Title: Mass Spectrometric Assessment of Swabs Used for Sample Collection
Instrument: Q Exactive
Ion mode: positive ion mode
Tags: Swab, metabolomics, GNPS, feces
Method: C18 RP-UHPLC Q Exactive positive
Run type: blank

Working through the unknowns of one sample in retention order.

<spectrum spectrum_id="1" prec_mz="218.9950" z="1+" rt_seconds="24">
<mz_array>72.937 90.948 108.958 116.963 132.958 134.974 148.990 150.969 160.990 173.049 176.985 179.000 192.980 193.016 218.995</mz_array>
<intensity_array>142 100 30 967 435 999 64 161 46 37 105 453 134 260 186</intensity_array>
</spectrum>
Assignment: Reads as inorganic or metal-containing ion. (p = 0.80)

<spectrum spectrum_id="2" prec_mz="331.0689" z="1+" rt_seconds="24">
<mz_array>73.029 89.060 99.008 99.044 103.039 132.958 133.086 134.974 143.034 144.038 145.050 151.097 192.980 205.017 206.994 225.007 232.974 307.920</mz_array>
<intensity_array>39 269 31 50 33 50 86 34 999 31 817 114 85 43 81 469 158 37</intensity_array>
<assignment>"" "C4H9O2+" "" "C5H7O2+" "" "C3HO4S+ loss of C7H18O6" "" "" "C6H7O4+ loss of C4H12O6S" "" "C6H9O4+ loss of C4H10O6S" "C6H15O4+ loss of C4H4O6S" "" "C7H9O5S+ loss of C3H10O5" "" "C6H9O7S+ loss of C4H10O3" "C7H5O7S+ loss of C3H14O3" ""</assignment>
</spectrum>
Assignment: Ion C10H19O10S+, likely [M+H]+ of C10H18O10S; structure open. (p = 0.87).
Ranked candidates for C10H18O10S [M+H]+: O=C(CC(C(=O)O)S(=O)(=O)O)OCCOCCOCCO (0.26) | O=C(O)CC(C(=O)OCCOCCOCCO)S(=O)(=O)O (in silico) (0.13) | other (0.61)

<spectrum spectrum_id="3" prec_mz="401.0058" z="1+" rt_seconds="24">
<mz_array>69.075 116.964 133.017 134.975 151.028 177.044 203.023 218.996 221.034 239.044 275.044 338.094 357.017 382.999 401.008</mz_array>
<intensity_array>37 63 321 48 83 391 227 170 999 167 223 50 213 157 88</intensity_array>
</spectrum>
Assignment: Reads as metal adduct ion. (p = 0.55)

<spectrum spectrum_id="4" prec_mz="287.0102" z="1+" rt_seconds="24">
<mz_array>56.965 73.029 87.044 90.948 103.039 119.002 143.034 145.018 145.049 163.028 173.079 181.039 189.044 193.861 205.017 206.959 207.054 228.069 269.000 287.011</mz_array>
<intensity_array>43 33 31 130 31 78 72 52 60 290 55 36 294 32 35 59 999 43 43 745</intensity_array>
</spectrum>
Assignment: Reads as metal adduct ion. (p = 0.62)

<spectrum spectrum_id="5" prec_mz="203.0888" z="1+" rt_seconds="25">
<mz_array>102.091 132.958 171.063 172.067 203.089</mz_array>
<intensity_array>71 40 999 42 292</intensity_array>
<assignment>"" "" "C6H12NaO4+ loss of CH4O" "" "C7H16NaO5+ (precursor)"</assignment>
</spectrum>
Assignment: Ion formula probably C7H16NaO5+. (p = 0.80).
Ranked candidates for C7H16O5 [M+Na]+: COC(CC(O)C(O)CO)OC (in silico) (0.11) | other (0.89)

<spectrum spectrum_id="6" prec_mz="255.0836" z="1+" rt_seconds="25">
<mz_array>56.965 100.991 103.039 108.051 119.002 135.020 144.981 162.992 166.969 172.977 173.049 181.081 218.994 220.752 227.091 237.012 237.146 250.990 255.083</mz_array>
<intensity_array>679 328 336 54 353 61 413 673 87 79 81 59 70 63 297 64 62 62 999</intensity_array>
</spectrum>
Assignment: Ion formula probably C10H16NaO6+. This scan alone may not settle the call. Some main peaks are unassigned, so the spectrum may be mixed.

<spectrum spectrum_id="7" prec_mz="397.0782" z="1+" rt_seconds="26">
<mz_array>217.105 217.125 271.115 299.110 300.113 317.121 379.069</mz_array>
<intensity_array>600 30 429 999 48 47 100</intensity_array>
<assignment>"C8H18NaO5+ loss of C4H4O6S" "" "C11H20NaO6+ loss of CH2O5S" "C12H20NaO7+ loss of H2O4S" "" "C12H22NaO8+ loss of SO3" "C12H20NaO10S+ loss of H2O"</assignment>
</spectrum>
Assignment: Ion formula probably C12H22NaO11S+. (p = 0.50).
Ranked candidates for C12H22O11S [M+Na]+: O=C(O)CC(C(=O)OCCOCCOCCOCCO)S(=O)(=O)O (in silico) (0.10) | other (0.90)

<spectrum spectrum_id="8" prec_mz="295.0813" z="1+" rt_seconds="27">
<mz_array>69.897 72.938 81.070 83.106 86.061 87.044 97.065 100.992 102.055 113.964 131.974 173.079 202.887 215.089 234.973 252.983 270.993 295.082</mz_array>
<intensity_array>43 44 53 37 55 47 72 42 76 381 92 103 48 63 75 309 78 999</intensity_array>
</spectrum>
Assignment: Fragments with one fitting formula: 102.055 C4H8NO2+, 97.065 C6H9O+, 87.044 C4H7O2+, 86.061 C4H8NO+, 81.070 C6H9+. No confident formula. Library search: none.
